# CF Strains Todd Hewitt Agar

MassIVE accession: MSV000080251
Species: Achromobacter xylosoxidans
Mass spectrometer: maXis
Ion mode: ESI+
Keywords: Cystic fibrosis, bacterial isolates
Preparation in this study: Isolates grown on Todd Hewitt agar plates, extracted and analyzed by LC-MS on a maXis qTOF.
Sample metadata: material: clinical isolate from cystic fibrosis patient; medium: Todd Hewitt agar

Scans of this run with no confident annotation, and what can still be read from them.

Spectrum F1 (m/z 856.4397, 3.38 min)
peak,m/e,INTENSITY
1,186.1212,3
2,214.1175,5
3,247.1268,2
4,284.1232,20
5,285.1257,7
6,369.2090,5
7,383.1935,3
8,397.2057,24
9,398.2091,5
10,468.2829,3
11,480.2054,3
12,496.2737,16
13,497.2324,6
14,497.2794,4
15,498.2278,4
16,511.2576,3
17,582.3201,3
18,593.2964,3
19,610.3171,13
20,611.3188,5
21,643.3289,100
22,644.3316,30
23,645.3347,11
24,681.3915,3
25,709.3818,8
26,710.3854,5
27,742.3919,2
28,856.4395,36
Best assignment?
Ion C37H62N9O14+, likely [M+H]+ of C37H61N9O14; structure open.
Ranked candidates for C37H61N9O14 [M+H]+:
  CCC(C)C(NC(=O)C(CCC(=O)O)NC(=O)CNC(=O)C1CCCN1C(=O)C(NC(=O)C(N)CC(N)=O)C(C)C)C(=O)NC(C(=O)NC(CCC(=O)O)C(=O)O)C(C)C (in silico), p=0.07
  CC(C)CC(NC(=O)C(CCC(=O)O)NC(=O)CNC(=O)C1CCCN1C(=O)C(NC(=O)C(N)CC(N)=O)C(C)C)C(=O)NC(C(=O)NC(CCC(=O)O)C(=O)O)C(C)C (in silico), p=0.04
  none of these, p=0.89
Peaks:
  856.4395: C37H62N9O14+ (precursor)
  214.1175: C9H16N3O3+

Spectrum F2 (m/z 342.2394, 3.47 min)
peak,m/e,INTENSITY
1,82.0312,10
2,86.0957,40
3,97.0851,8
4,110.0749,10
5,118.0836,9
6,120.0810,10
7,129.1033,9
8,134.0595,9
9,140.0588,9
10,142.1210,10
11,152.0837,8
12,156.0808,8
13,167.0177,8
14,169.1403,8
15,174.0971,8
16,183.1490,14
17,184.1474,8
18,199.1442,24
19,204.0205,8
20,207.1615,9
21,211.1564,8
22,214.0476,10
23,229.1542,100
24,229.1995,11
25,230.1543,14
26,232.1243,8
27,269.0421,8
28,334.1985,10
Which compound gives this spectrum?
Ion C17H32N3O4+, likely [M+H]+ of C17H31N3O4; structure open.
Peaks:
  230.1543: C15H20NO+
  229.1542: C11H21N2O3+
  199.1442: C10H19N2O2+
  183.1490: C10H19N2O+
  156.0808: C11H10N+
  142.1210: C8H16NO+
  134.0595: C8H8NO+
  120.0810: C8H10N+
  86.0957: C5H12N+

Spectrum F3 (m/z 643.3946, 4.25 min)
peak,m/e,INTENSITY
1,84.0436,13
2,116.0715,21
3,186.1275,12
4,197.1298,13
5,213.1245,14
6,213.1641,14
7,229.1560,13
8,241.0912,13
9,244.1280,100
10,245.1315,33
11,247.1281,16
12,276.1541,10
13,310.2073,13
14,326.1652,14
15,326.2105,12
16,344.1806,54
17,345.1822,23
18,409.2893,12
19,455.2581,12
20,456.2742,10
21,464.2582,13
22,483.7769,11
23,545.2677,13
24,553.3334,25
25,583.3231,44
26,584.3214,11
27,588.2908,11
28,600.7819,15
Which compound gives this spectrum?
Neutral losses: C3H9N to 584.3214. Fragments with one fitting formula: 116.0715 C5H10NO2+. No formula scored well. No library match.

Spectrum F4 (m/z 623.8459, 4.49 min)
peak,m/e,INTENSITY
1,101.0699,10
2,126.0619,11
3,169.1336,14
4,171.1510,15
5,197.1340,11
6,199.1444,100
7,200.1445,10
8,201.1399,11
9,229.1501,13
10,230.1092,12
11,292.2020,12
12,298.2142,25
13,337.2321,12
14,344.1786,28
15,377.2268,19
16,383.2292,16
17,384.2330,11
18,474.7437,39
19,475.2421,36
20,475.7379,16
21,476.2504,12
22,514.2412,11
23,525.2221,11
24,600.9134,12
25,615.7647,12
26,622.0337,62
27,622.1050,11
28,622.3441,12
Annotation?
Fragments with one fitting formula: 101.0699 C4H9N2O+. No formula scored well. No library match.
